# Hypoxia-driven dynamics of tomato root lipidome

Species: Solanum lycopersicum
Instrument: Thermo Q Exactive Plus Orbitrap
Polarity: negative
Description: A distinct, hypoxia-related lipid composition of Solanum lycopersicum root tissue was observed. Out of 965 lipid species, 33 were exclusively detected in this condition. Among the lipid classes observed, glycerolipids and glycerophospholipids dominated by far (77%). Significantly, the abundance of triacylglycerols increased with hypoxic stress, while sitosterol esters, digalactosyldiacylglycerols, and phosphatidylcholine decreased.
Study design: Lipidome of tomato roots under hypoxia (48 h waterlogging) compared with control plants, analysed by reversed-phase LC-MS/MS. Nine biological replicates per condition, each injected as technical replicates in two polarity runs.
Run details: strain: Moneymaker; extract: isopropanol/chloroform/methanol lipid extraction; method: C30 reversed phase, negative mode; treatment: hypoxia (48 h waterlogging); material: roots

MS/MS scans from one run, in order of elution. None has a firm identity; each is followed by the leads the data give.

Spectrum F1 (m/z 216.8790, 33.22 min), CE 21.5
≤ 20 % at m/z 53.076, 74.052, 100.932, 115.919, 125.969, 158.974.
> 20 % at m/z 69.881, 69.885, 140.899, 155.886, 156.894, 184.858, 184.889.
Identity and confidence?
Reads as inorganic or metal-containing ion. Confidence 0.80.

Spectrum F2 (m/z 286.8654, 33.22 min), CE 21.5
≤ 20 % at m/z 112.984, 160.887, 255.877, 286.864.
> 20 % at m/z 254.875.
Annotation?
Reads as inorganic or metal-containing ion. This scan alone may not settle the call. Confidence 0.78.

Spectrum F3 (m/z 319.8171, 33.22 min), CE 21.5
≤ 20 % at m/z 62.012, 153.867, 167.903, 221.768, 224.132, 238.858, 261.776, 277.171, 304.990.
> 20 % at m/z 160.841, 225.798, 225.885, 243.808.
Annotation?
Reads as inorganic or metal-containing ion. Confidence 0.80.

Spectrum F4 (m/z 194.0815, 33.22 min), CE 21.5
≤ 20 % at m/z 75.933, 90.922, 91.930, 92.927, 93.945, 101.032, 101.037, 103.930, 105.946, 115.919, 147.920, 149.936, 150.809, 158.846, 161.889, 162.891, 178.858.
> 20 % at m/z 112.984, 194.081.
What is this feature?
Reads as inorganic or metal-containing ion. This scan alone may not settle the call. Confidence 0.78. The spectrum may be mixed.

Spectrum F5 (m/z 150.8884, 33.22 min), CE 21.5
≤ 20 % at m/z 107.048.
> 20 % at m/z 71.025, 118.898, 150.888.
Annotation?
Reads as inorganic or metal-containing ion. This scan alone may not settle the call. Confidence 0.78.

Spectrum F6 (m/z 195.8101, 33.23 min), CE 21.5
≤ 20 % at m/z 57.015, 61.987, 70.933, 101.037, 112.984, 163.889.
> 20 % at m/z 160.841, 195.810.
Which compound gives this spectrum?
Reads as inorganic or metal-containing ion. Confidence 0.80.

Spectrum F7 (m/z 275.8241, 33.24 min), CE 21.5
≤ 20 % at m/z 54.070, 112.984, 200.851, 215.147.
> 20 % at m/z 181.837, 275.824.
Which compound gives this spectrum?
Reads as inorganic or metal-containing ion. This scan alone may not settle the call. Confidence 0.78.

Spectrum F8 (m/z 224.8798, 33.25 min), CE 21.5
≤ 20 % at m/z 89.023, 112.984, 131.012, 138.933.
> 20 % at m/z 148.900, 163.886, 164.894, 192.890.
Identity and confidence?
Reads as inorganic or metal-containing ion. Confidence 0.80.

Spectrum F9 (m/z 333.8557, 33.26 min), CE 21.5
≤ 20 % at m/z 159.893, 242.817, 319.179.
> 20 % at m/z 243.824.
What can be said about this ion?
Reads as inorganic or metal-containing ion. This scan alone may not settle the call. Confidence 0.78.

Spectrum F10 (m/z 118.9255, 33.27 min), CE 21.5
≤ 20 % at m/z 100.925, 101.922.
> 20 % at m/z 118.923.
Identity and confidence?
Reads as inorganic or metal-containing ion. This scan alone may not settle the call. Confidence 0.78.

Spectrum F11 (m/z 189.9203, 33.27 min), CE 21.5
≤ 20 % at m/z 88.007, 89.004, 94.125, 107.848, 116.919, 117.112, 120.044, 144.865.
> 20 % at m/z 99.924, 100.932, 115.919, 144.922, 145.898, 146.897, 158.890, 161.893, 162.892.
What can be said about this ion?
Reads as inorganic or metal-containing ion. Confidence 0.80.

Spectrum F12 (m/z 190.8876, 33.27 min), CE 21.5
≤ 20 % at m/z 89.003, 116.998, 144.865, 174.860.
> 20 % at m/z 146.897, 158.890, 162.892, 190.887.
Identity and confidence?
Reads as inorganic or metal-containing ion. Confidence 0.80.

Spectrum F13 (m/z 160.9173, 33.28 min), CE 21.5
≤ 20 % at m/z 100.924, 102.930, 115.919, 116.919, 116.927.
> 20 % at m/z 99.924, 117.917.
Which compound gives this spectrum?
Reads as inorganic or metal-containing ion. Confidence 0.80. The spectrum may be mixed.

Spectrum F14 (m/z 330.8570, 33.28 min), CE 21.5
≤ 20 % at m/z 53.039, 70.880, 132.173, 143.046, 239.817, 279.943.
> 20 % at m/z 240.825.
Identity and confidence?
Reads as inorganic or metal-containing ion. Confidence 0.80.

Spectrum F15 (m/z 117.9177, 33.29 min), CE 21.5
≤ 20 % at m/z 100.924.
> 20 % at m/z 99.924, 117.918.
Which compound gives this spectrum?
Reads as inorganic or metal-containing ion. This scan alone may not settle the call. Confidence 0.78. The spectrum may be mixed.

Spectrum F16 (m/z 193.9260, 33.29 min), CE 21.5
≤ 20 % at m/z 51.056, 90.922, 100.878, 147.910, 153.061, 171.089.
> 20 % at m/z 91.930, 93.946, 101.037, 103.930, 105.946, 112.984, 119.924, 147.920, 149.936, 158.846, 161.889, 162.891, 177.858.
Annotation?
Reads as inorganic or metal-containing ion. Confidence 0.80. The spectrum may be mixed.

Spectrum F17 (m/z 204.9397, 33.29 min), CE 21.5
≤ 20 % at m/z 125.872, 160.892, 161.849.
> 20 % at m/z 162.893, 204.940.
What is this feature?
Reads as inorganic or metal-containing ion. Confidence 0.80.

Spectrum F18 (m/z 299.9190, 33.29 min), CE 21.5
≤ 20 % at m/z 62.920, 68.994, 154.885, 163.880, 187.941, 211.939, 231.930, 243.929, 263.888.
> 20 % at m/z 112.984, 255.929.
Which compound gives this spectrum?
Reads as inorganic or metal-containing ion. Confidence 0.80.

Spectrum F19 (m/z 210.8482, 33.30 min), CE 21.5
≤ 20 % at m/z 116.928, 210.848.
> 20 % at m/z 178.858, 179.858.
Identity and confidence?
Reads as inorganic or metal-containing ion. Confidence 0.80.
